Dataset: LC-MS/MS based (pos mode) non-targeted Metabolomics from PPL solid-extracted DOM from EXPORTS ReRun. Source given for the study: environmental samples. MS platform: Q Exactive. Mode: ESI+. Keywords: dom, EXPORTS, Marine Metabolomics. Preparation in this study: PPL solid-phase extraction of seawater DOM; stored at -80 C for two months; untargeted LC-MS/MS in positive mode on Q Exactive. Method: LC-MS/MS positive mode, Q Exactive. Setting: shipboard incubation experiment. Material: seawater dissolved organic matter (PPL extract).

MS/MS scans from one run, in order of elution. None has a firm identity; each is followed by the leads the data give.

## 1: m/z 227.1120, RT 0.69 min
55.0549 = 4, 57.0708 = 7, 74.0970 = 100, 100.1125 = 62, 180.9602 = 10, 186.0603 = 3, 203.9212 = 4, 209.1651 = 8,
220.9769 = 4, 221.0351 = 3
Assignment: By mass alone: 74.0970 C4H12N+. Formula: undetermined. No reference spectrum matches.

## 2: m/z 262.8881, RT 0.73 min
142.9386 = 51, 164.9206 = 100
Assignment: Likely inorganic or metal-containing ion. This scan alone may not settle the call. Estimated probability 0.78.

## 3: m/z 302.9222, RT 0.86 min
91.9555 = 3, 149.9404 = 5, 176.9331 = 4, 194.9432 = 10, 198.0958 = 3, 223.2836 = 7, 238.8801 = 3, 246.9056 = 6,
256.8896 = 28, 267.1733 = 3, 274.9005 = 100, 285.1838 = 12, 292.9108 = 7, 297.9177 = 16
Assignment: Likely inorganic or metal-containing ion. Estimated probability 0.65.

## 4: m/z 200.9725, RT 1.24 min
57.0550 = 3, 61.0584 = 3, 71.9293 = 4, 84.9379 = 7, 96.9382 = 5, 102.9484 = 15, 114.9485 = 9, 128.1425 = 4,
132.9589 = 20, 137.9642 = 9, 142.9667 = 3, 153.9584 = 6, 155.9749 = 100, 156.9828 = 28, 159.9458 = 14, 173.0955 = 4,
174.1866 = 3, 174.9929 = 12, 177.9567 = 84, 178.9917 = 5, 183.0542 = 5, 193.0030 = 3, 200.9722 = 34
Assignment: Likely inorganic or metal-containing ion. Estimated probability 0.80.

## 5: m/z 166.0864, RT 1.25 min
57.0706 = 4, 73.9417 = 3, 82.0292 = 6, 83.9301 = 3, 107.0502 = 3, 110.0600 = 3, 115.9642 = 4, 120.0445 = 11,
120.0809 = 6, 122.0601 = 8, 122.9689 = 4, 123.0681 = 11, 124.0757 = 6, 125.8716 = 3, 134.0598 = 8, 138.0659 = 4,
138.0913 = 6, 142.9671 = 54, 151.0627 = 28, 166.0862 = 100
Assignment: Likely formula C9H11NO2 ([M+H]+, ion C9H12NO2+). Estimated probability 0.85.
Peak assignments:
57.0706 C4H9+ loss of C5H3NO2
82.0292 C4H4NO+ loss of C5H8O
107.0502 C7H7O+ loss of C2H5NO
110.0600 C6H8NO+ loss of C3H4O
120.0445 C7H6NO+ loss of C2H6O
120.0809 C8H10N+ loss of CH2O2
122.0601 C7H8NO+ loss of C2H4O
123.0681 C7H9NO+•
124.0757 C7H10NO+ loss of C2H2O
134.0598 C8H8NO+ loss of CH4O
138.0913 C8H12NO+ loss of CO
151.0627 C8H9NO2+•
166.0862 precursor
Ranked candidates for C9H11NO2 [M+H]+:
4-(Dimethylamino)benzoic acid, CN(C)c1ccc(C(=O)O)cc1 (0.34)
other (0.66)

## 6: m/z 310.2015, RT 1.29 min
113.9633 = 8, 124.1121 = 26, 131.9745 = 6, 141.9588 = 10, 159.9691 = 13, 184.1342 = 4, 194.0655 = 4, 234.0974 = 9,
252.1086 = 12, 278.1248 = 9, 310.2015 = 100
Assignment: Ion formula probably C17H28NO4+.

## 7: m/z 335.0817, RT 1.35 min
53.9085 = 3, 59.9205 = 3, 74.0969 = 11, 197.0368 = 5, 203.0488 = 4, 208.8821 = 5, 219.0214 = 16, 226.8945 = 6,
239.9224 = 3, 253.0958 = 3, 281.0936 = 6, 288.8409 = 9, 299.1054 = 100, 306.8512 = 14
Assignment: Mass differences fit HCl to 299.1054. By mass alone: 74.0969 C4H12N+. Formula: undetermined. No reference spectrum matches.

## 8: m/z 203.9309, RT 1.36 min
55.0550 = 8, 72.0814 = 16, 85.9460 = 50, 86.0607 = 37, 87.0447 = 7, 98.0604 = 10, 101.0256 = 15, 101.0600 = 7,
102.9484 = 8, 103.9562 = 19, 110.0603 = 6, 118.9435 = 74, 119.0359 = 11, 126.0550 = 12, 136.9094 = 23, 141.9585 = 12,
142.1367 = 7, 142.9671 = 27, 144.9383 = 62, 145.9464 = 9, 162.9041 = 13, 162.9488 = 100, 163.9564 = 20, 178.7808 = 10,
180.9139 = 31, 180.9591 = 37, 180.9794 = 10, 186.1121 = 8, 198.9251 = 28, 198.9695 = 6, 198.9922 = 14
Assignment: Likely inorganic or metal-containing ion. Estimated probability 0.80.

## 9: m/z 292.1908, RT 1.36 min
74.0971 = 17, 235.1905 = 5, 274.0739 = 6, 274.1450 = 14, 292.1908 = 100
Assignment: Likely formula C17H25NO3 ([M+H]+, ion C17H26NO3+).

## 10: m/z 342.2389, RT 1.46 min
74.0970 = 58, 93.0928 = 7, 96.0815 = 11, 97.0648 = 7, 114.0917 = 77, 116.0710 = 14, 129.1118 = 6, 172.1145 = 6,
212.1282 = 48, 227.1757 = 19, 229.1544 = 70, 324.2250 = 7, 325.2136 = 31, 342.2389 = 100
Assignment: Likely formula C17H31N3O4 ([M+H]+, ion C17H32N3O4+). Estimated probability 0.84.
Peak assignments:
74.0970 C4H12N+
96.0815 C6H10N+
97.0648 C6H9O+
114.0917 C6H12NO+
116.0710 C5H10NO2+
212.1282 C11H18NO3+ loss of C6H14N2O
227.1757 C12H23N2O2+ loss of C5H9NO2
229.1544 C11H21N2O3+ loss of C6H11NO
325.2136 C17H29N2O4+ loss of NH3
342.2389 precursor

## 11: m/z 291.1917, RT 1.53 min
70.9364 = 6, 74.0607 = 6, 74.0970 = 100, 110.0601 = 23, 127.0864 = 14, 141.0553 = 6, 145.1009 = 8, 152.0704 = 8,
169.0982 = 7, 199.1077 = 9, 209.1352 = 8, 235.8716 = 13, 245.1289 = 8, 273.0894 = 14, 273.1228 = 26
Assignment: By mass alone: 127.0864 C6H11N2O+, 74.0970 C4H12N+, 74.0607 C3H8NO+. Formula candidates: C13H27N2O5+ 0.40. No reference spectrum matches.

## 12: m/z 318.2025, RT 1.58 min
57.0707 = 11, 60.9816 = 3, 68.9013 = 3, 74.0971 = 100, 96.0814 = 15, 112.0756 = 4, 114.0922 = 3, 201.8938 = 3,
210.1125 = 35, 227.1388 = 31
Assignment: Mass differences fit C3H9NO2 to 227.1388. By mass alone: 96.0814 C6H10N+, 74.0971 C4H12N+. Formula: undetermined. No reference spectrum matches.

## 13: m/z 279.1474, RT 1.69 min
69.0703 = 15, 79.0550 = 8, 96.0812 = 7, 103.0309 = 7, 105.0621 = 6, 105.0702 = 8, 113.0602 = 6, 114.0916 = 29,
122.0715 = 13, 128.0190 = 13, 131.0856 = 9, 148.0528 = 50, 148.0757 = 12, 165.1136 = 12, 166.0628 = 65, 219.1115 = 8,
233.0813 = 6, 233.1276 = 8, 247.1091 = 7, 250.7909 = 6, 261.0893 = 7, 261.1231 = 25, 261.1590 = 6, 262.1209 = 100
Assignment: Mass differences fit NH3 to 262.1209. By mass alone: 148.0757 C9H10NO+, 131.0856 C10H11+, 122.0715 C6H8N3+, 114.0916 C6H12NO+, 113.0602 C6H9O2+, 105.0702 C8H9+, 96.0812 C6H10N+, 69.0703 C5H9+. Formula: undetermined. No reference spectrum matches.

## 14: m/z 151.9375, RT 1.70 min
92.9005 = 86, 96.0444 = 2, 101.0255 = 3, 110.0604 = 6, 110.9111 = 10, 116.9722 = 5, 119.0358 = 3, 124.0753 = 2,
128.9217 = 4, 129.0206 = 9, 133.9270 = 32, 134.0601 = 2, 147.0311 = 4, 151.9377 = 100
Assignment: Likely inorganic or metal-containing ion. Estimated probability 0.80.

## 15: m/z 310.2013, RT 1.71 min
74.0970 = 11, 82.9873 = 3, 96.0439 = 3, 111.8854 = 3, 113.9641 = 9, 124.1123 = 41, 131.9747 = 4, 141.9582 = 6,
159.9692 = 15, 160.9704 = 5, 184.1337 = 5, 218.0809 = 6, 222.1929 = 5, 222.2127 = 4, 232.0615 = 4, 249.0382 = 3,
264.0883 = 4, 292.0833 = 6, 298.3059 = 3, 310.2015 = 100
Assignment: Ion formula probably C17H28NO4+. Estimated probability 0.89.
Peak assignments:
74.0970 C4H12N+
96.0439 C5H6NO+
124.1123 C8H14N+ loss of C9H14O4
184.1337 C10H18NO2+ loss of C7H10O2
310.2015 precursor

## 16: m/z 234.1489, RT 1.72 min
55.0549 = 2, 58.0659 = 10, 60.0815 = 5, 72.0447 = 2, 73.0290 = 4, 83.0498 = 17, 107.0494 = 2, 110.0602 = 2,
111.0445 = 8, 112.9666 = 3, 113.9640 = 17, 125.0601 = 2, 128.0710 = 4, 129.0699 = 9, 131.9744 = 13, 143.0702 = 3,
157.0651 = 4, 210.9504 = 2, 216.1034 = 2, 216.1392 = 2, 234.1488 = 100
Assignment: The ion is C14H20NO2+. Estimated probability 0.97.
Peak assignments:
55.0549 C4H7+ loss of C10H13NO2
58.0659 C3H8N+ loss of C11H12O2
60.0815 C3H10N+ loss of C11H10O2
72.0447 C3H6NO+ loss of C11H14O
73.0290 C3H5O2+ loss of C11H15N
83.0498 C5H7O+ loss of C9H13NO
107.0494 C7H7O+ loss of C7H13NO
110.0602 C6H8NO+ loss of C8H12O
111.0445 C6H7O2+ loss of C8H13N
125.0601 C7H9O2+ loss of C7H11N
128.0710 C6H10NO2+ loss of C8H10
129.0699 C10H9+ loss of C4H11NO2
157.0651 C11H9O+ loss of C3H11NO
216.1392 C14H18NO+ loss of H2O
234.1488 precursor
